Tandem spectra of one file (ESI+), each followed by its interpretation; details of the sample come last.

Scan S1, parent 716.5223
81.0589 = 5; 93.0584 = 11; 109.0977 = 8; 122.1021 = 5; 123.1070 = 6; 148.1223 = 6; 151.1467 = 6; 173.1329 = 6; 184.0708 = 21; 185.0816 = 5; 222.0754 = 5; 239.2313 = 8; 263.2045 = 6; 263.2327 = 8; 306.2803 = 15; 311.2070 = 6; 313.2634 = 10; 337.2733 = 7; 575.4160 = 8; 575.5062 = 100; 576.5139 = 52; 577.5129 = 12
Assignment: Ion formula C39H75NO8P+; adduct and structure open. RT = 449 s

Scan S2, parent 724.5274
95.0835 = 8; 109.0983 = 8; 117.0762 = 8; 121.1018 = 8; 135.0816 = 9; 146.9840 = 9 "C4H4O4P+"; 149.1347 = 8; 184.0721 = 19 "C5H15NO4P+"; 185.0738 = 10; 203.1761 = 16; 266.2878 = 18; 269.2265 = 12 "C20H29+"; 279.2727 = 11; 280.2754 = 13; 361.2748 = 100 "C26H35N+•"; 362.2770 = 33; 363.2775 = 8; 364.2585 = 31 "C18H39NO4P+"; 542.4901 = 11 "C36H64NO2+ (C5H11O5P lost)"; 543.4911 = 10; 666.4810 = 8 "C38H69NO6P+ (C3H6O lost)"; 724.5321 = 8 "C41H75NO7P+ precursor"
Assignment: C41H75NO7P+; most likely C41H74NO7P as [M+H]+. No structure assigned. Class: Glycerophospholipids. RT = 480 s

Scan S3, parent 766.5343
95.0832 = 11; 107.0857 = 13 "C8H11+"; 109.1008 = 14 "C8H13+"; 119.0880 = 7; 131.0842 = 6 "C10H11+"; 145.1002 = 6 "C11H13+"; 155.0849 = 5 "C12H11+"; 159.1156 = 6 "C12H15+"; 164.0042 = 7; 184.0730 = 59 "C5H15NO4P+"; 185.0715 = 11; 239.2359 = 10 "C16H31O+"; 313.2729 = 13 "C19H37O3+"; 354.2774 = 12; 385.2749 = 10 "C28H35N+•"; 621.4972 = 12 "C38H70O4P+ (C5H7NO4 lost)"; 622.4987 = 6; 623.5052 = 100; 624.4287 = 6; 624.5125 = 52 "C37H71NO4P+ (C6H6O4 lost)"; 625.5162 = 24; 626.5222 = 9
Assignment: Tentative composition C43H77NO8P+. A better scan would help confirm this. RT = 513 s

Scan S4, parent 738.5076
97.1010 = 7 "C7H13+"; 121.1021 = 6; 131.0842 = 6 "C10H11+"; 133.1022 = 10; 137.1318 = 8 "C10H17+"; 149.1301 = 7; 161.1332 = 7; 163.1486 = 7; 184.0735 = 42 "C5H15NO4P+"; 187.1486 = 9; 199.1309 = 8; 203.1794 = 16 "C15H23+"; 269.2191 = 8; 280.2654 = 6; 311.2555 = 58 "C19H35O3+"; 312.2682 = 22 "C22H34N+"; 313.2755 = 5; 330.2883 = 7; 597.4839 = 100; 598.4921 = 26 "C35H69NO4P+ (C6H4O4 lost)"; 599.5174 = 11; 601.5212 = 19
Assignment: Ion formula C41H73NO8P+; adduct and structure open. Class: Glycerophospholipids. RT = 547 s

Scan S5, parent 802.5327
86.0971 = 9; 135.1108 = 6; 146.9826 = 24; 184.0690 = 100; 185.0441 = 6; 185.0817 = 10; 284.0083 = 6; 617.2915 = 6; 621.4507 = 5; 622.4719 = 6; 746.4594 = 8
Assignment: Tentative composition C46H77NO8P+. A better scan would help confirm this. RT = 551 s

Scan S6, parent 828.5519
104.1089 = 5; 114.1375 = 5; 131.0901 = 4; 146.9813 = 10 "C2H5NaO4P+"; 155.0477 = 4; 159.1212 = 5; 169.1882 = 7; 184.0717 = 100; 185.0782 = 12 "C7H14NaO4+"; 225.2564 = 5 "C16H33+"; 504.2351 = 4; 522.2272 = 4; 573.4860 = 7; 585.5121 = 9; 624.5038 = 5 "C35H72NNaO4P+"; 645.4916 = 18; 648.6318 = 5; 769.4866 = 13; 771.4854 = 5; 828.5580 = 9 "C46H80NNaO8P+ precursor"
Assignment: Tentative composition C46H80NNaO8P+. Class: Glycerophospholipids. A better scan would help confirm this. RT = 591 s

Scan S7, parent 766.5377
95.0861 = 8 "C7H11+"; 121.1029 = 8; 133.1021 = 9; 145.1025 = 8; 147.1156 = 10 "C11H15+"; 149.1319 = 7 "C11H17+"; 155.0042 = 7; 184.0747 = 15 "C12H10NO+"; 185.1320 = 7 "C14H17+"; 189.1632 = 11 "C14H21+"; 203.1757 = 11; 265.1812 = 7; 265.2513 = 19 "C18H33O+"; 269.2341 = 8; 313.2736 = 8 "C19H37O3+"; 339.2902 = 42 "C24H37N+•"; 340.3059 = 9; 623.4999 = 17; 624.5077 = 7 "C37H71NO4P+ (C6H6O4 lost)"; 625.5135 = 100; 626.5270 = 35 "C37H73NO4P+ (C6H4O4 lost)"; 627.5316 = 16
Assignment: Ion formula C43H77NO8P+; adduct and structure open. Class: Glycerophospholipids. RT = 603 s

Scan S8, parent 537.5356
210.1545 = 4; 254.2533 = 5; 281.2908 = 10; 282.2772 = 100 "C18H36NO+"; 283.2784 = 17; 284.2874 = 5; 289.7863 = 4; 299.3053 = 9 "C18H39N2O+"
Assignment: [M+H]+ of C34H68N2O2; a weak lead is N-[2-(hexadecanoylamino)ethyl]hexadecanamide, CCCCCCCCCCCCCCCC(=O)NCCNC(=O)CCCCCCCCCCCCCCC or something close to it. Class: Fatty Acyls. A better scan would help confirm this. RT = 608 s.
Possible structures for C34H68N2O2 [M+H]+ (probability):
  N-[2-(hexadecanoylamino)ethyl]hexadecanamide, CCCCCCCCCCCCCCCC(=O)NCCNC(=O)CCCCCCCCCCCCCCC 59%
  not listed 41%

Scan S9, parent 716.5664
247.2443 = 4; 252.2682 = 17 "C17H34N+"; 253.2738 = 4; 254.2444 = 4; 264.2680 = 100 "C18H34N+"; 265.2698 = 22; 266.2780 = 3; 272.2560 = 6 "C16H34NO2+"; 282.2782 = 10 "C18H36NO+"; 506.4901 = 6 "C33H64NO2+"; 518.4905 = 16 "C34H64NO2+ (C6H14O7 lost)"; 519.4973 = 5; 520.5057 = 3; 536.5017 = 5 "C34H66NO3+ (C6H12O6 lost)"; 537.4952 = 2; 575.4963 = 2
Assignment: Likely the lipid HexCer 34:1;O3 (C40H77NO9, [M+H]+). RT = 620 s

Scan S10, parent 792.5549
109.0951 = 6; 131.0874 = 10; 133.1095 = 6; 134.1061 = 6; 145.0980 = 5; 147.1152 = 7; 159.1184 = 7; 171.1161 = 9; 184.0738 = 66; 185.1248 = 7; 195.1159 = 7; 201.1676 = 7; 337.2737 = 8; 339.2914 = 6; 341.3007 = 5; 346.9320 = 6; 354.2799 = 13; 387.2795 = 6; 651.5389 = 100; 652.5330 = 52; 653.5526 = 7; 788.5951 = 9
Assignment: Ion formula C45H79NO8P+; adduct and structure open. A better scan would help confirm this. RT = 629 s

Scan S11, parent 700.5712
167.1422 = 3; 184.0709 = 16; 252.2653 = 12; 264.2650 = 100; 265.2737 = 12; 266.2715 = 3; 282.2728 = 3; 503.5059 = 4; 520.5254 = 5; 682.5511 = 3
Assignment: Ion formula C40H78NO8+; adduct and structure open. A better scan would help confirm this. Much of the strong signal is not assigned to this ion. RT = 635 s

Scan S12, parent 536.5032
85.1019 = 3; 96.0796 = 3; 137.1318 = 4; 250.2476 = 10; 262.2510 = 100 "C18H32N+"; 263.2580 = 12; 264.2573 = 3; 280.2610 = 11 "C18H34NO+"; 282.2783 = 4
Assignment: Tentatively the lipid Cer 34:2;O2 (C34H65NO3, [M+H]+). RT = 659 s

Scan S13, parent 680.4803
439.2035 = 18 "C26H32O4P+"; 440.2071 = 6; 441.1977 = 5; 495.2692 = 77; 496.2675 = 37; 551.2405 = 8; 551.3241 = 100 "C34H48O4P+ (C8H19N lost)"; 552.3270 = 31; 553.3599 = 12; 607.3922 = 66 "C38H56O4P+ (C4H11N lost)"; 608.3909 = 25; 609.4020 = 5 "C38H58O4P+ (C4H9N lost)"; 663.4487 = 22 "C42H64O4P+ (NH3 lost)"; 664.3801 = 5; 664.4431 = 5 "C41H63NO4P+ (CH4 lost)"; 664.4874 = 6
Assignment: [M+NH4]+ of C42H63O4P, probably Tris(2,4-di-tert-butylphenyl)phosphate, CC(C)(C)c1ccc(OP(=O)(Oc2ccc(C(C)(C)C)cc2C(C)(C)C)Oc2ccc(C(C)(C)C)cc2C(C)(C)C)c(C(C)(C)C)c1. Class: Organic phosphoric acids and derivatives. RT = 709 s.
Possible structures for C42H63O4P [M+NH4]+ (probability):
  Tris(2,4-di-tert-butylphenyl)phosphate, CC(C)(C)c1ccc(OP(=O)(Oc2ccc(C(C)(C)C)cc2C(C)(C)C)Oc2ccc(C(C)(C)C)cc2C(C)(C)C)c(C(C)(C)C)c1 79%
  not listed 21%

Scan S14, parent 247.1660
83.0546 = 4; 107.0597 = 20 "C6H7N2+ (C6H12N4 lost)"; 108.0660 = 3; 123.0773 = 3; 124.0870 = 100 "C6H10N3+ (C6H9N3 lost)"; 125.0888 = 19; 148.0872 = 19 "C8H10N3+ (C4H9N3 lost)"; 149.0893 = 4; 165.1150 = 4
Assignment: Tentative composition C12H19N6+. RT = 797 s

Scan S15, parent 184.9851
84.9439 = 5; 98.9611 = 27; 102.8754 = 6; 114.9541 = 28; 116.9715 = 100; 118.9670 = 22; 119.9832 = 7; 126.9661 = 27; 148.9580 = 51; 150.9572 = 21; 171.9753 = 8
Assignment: Reads as inorganic or metal-containing ion. RT = 799 s

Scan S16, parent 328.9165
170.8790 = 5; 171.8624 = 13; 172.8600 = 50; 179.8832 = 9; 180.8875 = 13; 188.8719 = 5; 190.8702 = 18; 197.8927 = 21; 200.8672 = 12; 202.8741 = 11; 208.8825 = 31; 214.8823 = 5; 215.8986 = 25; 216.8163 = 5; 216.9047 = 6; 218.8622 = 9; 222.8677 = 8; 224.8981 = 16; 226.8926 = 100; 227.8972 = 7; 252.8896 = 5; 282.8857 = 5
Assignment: Reads as inorganic or metal-containing ion. RT = 828 s

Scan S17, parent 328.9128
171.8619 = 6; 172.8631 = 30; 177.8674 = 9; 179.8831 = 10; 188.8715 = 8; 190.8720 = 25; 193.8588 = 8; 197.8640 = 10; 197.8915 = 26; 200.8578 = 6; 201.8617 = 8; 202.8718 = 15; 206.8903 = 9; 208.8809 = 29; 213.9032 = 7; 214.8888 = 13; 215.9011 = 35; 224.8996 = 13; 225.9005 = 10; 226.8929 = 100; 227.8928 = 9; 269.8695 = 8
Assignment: Reads as inorganic or metal-containing ion. RT = 835 s

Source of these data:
Species: Mus musculus
MS platform: maXis
Treatment: gavage of Glycocholic acid
Material: gall bladder
Background: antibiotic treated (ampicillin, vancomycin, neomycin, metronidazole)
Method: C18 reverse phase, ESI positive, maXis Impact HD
Health: healthy
Extract: methanol-water (7:3)
Data set: Antibiotic Mice All Tissue
